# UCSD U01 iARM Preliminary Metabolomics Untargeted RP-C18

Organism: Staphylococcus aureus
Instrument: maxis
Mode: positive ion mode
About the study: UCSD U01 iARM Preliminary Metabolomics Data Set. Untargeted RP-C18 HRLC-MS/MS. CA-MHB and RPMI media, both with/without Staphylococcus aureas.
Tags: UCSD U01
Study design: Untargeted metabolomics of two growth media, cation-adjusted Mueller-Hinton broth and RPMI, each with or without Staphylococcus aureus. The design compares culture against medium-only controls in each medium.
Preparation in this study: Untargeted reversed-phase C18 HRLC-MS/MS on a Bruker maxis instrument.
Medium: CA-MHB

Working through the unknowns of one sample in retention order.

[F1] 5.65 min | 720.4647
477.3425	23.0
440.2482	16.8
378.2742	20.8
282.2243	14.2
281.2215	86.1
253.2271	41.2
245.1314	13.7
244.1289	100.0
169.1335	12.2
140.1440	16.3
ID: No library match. No confident formula. Low-mass fragments fit 140.1440 C9H18N+.

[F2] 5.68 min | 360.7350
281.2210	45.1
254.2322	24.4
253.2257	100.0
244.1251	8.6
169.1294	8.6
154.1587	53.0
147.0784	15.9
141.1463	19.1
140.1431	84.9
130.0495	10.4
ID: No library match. No confident formula. Low-mass fragments fit 154.1587 C10H20N+, 140.1431 C9H18N+.

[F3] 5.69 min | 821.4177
821.4185	100.0 (precursor)
794.4248	28.9
793.4224	47.6 (C40H57N8O9+)
577.2959	22.6
457.2072	45.6
429.2122	39.3
337.2230	35.6
229.1549	22.4
167.0827	21.7 (C8H11N2O2+)
155.0824	30.2 (C7H11N2O2+)
ID: Ion C41H57N8O10+, likely [M+H]+ of C41H56N8O10; structure open. (p = 0.76)

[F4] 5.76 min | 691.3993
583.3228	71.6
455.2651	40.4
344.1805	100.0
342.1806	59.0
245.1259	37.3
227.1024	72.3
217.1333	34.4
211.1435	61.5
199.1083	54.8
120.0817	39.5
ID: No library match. No confident formula. Low-mass fragments fit 120.0817 C8H10N+.

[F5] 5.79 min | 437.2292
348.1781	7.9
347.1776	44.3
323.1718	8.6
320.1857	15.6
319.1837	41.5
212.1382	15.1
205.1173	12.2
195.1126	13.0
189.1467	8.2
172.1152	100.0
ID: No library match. No confident formula.

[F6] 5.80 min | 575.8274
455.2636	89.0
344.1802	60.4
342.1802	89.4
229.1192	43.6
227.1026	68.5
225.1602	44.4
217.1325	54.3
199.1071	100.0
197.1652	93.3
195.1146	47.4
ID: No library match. No confident formula.

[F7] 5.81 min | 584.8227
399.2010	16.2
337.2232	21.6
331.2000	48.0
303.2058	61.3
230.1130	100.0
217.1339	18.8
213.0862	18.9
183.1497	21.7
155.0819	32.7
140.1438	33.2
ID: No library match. No confident formula. Low-mass fragments fit 140.1438 C9H18N+.

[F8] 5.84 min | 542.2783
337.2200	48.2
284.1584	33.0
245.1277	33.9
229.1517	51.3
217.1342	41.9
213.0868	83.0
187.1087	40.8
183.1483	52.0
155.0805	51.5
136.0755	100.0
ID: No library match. No confident formula.

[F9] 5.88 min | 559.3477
525.2573	12.0
441.2184	16.7
331.2004	15.4
304.2075	22.5
303.2052	100.0
230.1559	13.0
229.1544	71.5 (C11H21N2O3+)
205.1404	12.4
204.1386	95.4 (C13H18NO+)
140.1439	30.3 (C9H18N+)
ID: Ion formula probably C30H47N4O6+. (p = 0.51)

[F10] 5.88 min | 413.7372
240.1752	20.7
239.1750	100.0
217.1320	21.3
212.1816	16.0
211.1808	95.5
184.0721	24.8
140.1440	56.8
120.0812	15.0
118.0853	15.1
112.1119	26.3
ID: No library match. No confident formula. Low-mass fragments fit 140.1440 C9H18N+, 118.0853 C5H12NO2+, 112.1119 C7H14N+.

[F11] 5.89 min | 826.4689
589.3028	18.9
588.3017	34.3
483.2953	29.7
344.1798	100.0
336.2258	23.8
245.1280	18.7
239.1744	65.8
227.1021	31.9
217.1336	21.9 (C13H17N2O+)
211.1802	30.7 (C12H23N2O+)
ID: Ion C42H64N7O10+, likely [M+H]+ of C42H63N7O10; structure open. Class: Carboxylic acids and derivatives. (p = 0.82)

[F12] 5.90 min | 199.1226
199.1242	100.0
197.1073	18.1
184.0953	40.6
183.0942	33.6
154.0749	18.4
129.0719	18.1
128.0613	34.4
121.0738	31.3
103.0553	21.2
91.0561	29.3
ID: Ion formula probably C13H15N2+.

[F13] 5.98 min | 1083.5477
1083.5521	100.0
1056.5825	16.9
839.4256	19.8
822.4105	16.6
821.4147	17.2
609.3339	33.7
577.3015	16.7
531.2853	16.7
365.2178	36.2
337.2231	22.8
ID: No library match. No confident formula.

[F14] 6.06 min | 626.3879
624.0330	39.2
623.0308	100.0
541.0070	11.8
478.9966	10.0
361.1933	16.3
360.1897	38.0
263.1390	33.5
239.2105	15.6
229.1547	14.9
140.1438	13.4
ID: Ion formula probably C34H52N5O6+. Much of the strong signal is not assigned to this ion.

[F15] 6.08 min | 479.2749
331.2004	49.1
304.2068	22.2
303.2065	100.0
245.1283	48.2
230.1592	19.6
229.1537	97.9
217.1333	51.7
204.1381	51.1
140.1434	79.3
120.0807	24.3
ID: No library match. Formula candidates: C25H39N2O7+ 0.12. Low-mass fragments fit 140.1434 C9H18N+.

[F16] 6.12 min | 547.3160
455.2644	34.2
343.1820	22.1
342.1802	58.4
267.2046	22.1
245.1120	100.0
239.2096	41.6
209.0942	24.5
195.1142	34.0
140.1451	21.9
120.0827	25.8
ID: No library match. No confident formula. Low-mass fragments fit 140.1451 C9H18N+.

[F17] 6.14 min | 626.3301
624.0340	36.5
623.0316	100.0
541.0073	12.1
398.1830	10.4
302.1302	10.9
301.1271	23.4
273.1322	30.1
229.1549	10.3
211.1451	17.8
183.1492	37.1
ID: Ion C31H44N7O7+, likely [M+H]+ of C31H43N7O7; structure open. Much of the strong signal is not assigned to this ion.

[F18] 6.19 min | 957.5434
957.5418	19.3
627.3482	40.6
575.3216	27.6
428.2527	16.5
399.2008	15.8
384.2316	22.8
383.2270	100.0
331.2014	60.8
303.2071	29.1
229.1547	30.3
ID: Ion C51H73N8O10+, likely [M+H]+ of C51H72N8O10; structure open. (p = 0.81)

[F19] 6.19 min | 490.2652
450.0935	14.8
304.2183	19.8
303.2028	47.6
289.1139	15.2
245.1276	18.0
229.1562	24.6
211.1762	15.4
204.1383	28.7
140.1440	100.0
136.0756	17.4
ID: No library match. No confident formula. Low-mass fragments fit 140.1440 C9H18N+.

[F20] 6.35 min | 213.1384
213.1380	21.3 (precursor)
181.0870	14.7
178.9453	9.0
135.0927	13.1 (C8H11N2+)
122.0847	100.0
121.0762	35.8 (C7H9N2+)
98.0661	9.2
90.9045	9.4
86.0711	9.2
83.9779	8.8
ID: Ion C14H17N2+, likely [M+H]+ of C14H16N2; structure open. (p = 0.82)

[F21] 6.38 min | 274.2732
274.2733	100.0 (precursor)
257.2649	7.1
256.2619	16.4 (C16H34NO+)
230.2486	4.1 (C14H32NO+)
212.2391	3.5 (C14H30N+)
107.0870	2.1 (C8H11+)
106.0873	5.7 (C4H12NO2+)
102.0901	2.8 (C5H12NO+)
93.0799	2.5
88.0798	2.1
ID: Ion formula probably C16H36NO2+. (p = 0.86).
Possible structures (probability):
Palmitic acid, CCCCCCCCCCCCCCCC(=O)O as [M+NH4]+: 26%
Lauryldiethanolamine, CCCCCCCCCCCCN(CCO)CCO as [M+H]+: 9%
something else: 65%

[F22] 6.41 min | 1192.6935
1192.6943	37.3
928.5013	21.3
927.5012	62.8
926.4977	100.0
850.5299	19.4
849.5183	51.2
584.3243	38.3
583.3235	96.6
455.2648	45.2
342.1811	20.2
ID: Ion formula probably C60H94N11O14+. (p = 0.59)

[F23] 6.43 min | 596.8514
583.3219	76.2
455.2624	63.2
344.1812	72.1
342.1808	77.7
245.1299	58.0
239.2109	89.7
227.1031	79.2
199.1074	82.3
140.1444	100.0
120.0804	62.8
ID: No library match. No confident formula. Low-mass fragments fit 140.1444 C9H18N+.

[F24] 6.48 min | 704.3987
377.1872	17.4
376.1853	49.2
329.2207	39.4
302.2266	20.5
301.2255	100.0
279.1312	15.8 (C9H19N4O6+)
261.1220	80.4
234.1324	13.8
233.1277	69.1
188.1434	34.5 (C13H18N+)
ID: Ion C39H54N5O7+, likely [M+H]+ of C39H53N5O7; structure open. Class: Carboxylic acids and derivatives. (p = 0.81)

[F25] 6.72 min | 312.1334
312.1353	13.0 (precursor)
266.1283	74.3 (C16H16N3O+)
248.1176	16.8 (C16H14N3+)
213.0651	41.5 (C12H9N2O2+)
195.0575	9.8 (C12H7N2O+)
186.0745	15.8
185.0711	100.0 (C11H9N2O+)
181.0780	10.9 (C12H9N2+)
168.0629	7.4
167.0611	53.7 (C11H7N2+)
ID: Tentatively CC(C)C(NC(=O)c1cc2c(cn1)[nH]c1ccccc12)C(=O)O (C17H17N3O3, [M+H]+). (p = 0.55).
Possible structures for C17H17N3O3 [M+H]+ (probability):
CC(C)C(NC(=O)c1cc2c(cn1)[nH]c1ccccc12)C(=O)O: 55%
CC(C)C(NC(=O)c1nccc2c1[nH]c1ccccc12)C(=O)O (in silico): 5%
something else: 40%

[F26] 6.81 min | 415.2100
340.8736	7.4
212.9391	7.3
170.0570	7.2
136.0844	9.7
135.0812	22.6 (C9H11O+)
133.0670	13.5 (C9H9O+)
120.0916	27.9
119.0863	100.0 (C9H11+)
107.0863	24.2 (C8H11+)
91.0561	7.8 (C7H7+)
ID: Tentatively CC(=O)OCC(=CC(=O)O)CCC1C(C=O)=CC(O)C2C(C)(C)CCCC12C (C22H32O6, [M+Na]+). Class: Prenol lipids. (p = 0.52).
Possible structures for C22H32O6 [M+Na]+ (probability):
CC(=O)OCC(=CC(=O)O)CCC1C(C=O)=CC(O)C2C(C)(C)CCCC12C: 52%
something else: 48%

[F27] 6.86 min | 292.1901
239.9329	4.8
166.0876	14.3 (C9H12NO2+)
132.0491	5.2
131.0492	7.0 (C9H7O+)
121.0852	8.5
120.0812	100.0 (C8H10N+)
107.0513	5.3 (C7H7O+)
103.0542	12.0 (C8H7+)
100.1101	4.5
98.0877	4.7
ID: [M+H]+ of C17H25NO3; a weak lead is Phe-C8:0, CCCCCCCC(=O)NC(Cc1ccccc1)C(=O)O or something close to it. Class: Carboxylic acids and derivatives. (p = 0.60).
Possible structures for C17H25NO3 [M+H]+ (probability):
Phe-C8:0, CCCCCCCC(=O)NC(Cc1ccccc1)C(=O)O: 38%
2-[(3-ethyl-4-methylpentanoyl)amino]-3-phenylpropanoic acid, CCC(CC(=O)NC(Cc1ccccc1)C(=O)O)C(C)C: 4%
something else: 58%

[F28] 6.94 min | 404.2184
387.1919	10.4 (C19H32O6P+)
332.1351	11.0
331.1293	88.3 (C15H24O6P+)
276.0704	7.2
275.0653	27.3
231.0783	23.3 (C10H16O4P+)
227.0448	8.6
193.0280	8.7
176.0168	6.4
175.0160	100.0 (C6H8O4P+)
ID: Ion formula probably C19H35NO6P+. (p = 0.64).
Possible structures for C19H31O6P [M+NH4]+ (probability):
CC(C)(C)c1ccc(OP2(=O)OCC(CO)(CO)CO2)c(C(C)(C)C)c1 (in silico): 16%
something else: 84%

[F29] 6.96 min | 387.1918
332.1339	4.1
331.1284	29.1 (C15H24O6P+)
275.0668	12.7 (C11H16O6P+)
232.0776	5.3
231.0798	13.7 (C10H16O4P+)
193.0268	6.0 (C6H10O5P+)
181.0271	6.1
176.0194	6.9
175.0152	100.0 (C6H8O4P+)
ID: Ion formula probably C19H32O6P+. (p = 0.66).
Possible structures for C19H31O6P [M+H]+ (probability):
CC(C)(C)c1ccc(OP2(=O)OCC(CO)(CO)CO2)c(C(C)(C)C)c1 (in silico): 18%
something else: 82%

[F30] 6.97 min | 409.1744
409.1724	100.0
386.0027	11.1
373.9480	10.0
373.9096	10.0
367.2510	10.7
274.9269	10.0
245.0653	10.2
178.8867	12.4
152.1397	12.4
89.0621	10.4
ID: Ion formula probably C21H26N2NaO5+. Another ion of the same compound would help confirm this.
